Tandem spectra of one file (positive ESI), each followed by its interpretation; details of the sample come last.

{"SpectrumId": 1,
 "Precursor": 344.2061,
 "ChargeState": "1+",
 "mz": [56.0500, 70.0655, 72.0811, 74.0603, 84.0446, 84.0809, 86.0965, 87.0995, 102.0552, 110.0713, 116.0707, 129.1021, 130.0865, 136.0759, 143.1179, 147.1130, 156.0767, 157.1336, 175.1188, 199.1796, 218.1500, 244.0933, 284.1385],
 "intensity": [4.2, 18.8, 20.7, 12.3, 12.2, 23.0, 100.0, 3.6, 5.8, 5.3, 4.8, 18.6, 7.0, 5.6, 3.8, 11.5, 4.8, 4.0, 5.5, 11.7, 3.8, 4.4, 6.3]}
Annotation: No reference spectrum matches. Candidate ion formulas, none certain: C17H30NO6+ (score 0.11, explains 63%). Fragments with one fitting formula: 147.1130 C6H15N2O2+, 136.0759 C8H10NO+, 130.0865 C6H12NO2+, 129.1021 C6H13N2O+, 110.0713 C5H8N3+, 102.0552 C4H8NO2+, 86.0965 C5H12N+, 84.0809 C5H10N+, 84.0446 C4H6NO+, 74.0603 C3H8NO+, 72.0811 C4H10N+, 70.0655 C4H8N+. Observed at 1.1 min.

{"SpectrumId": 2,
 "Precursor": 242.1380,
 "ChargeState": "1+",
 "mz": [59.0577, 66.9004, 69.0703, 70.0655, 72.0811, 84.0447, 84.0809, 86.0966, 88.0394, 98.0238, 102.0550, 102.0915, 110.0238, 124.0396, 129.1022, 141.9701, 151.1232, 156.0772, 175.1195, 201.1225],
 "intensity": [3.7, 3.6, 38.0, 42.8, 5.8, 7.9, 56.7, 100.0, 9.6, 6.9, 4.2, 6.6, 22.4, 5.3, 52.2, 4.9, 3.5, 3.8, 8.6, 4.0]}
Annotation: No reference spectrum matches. No formula scored well. Fragments with one fitting formula: 124.0396 C6H6NO2+, 110.0238 C5H4NO2+, 102.0915 C5H12NO+, 98.0238 C4H4NO2+, 88.0394 C3H6NO2+, 86.0966 C5H12N+, 84.0809 C5H10N+, 84.0447 C4H6NO+, 72.0811 C4H10N+, 70.0655 C4H8N+, 69.0703 C5H9+. Observed at 1.3 min.

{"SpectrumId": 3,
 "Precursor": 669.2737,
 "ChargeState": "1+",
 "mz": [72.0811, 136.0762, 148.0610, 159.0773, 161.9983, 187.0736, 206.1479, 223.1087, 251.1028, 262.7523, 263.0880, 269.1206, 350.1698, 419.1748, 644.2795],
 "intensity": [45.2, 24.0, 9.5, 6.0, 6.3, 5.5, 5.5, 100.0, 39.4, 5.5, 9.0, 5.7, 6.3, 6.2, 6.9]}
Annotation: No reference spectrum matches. No formula scored well. Fragments with one fitting formula: 159.0773 C6H11N2O3+, 148.0610 C5H10NO4+, 136.0762 C8H10NO+, 72.0811 C4H10N+. Observed at 1.1 min.

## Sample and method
Species: Mus musculus
MS platform: Q Exactive
Preparation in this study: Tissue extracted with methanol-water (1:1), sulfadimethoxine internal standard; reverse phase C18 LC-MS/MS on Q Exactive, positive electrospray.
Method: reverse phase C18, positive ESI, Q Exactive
Extract: methanol-water (1:1)
Material: colon
Dataset: ABX 3D Mouse Plates 1-16
Repository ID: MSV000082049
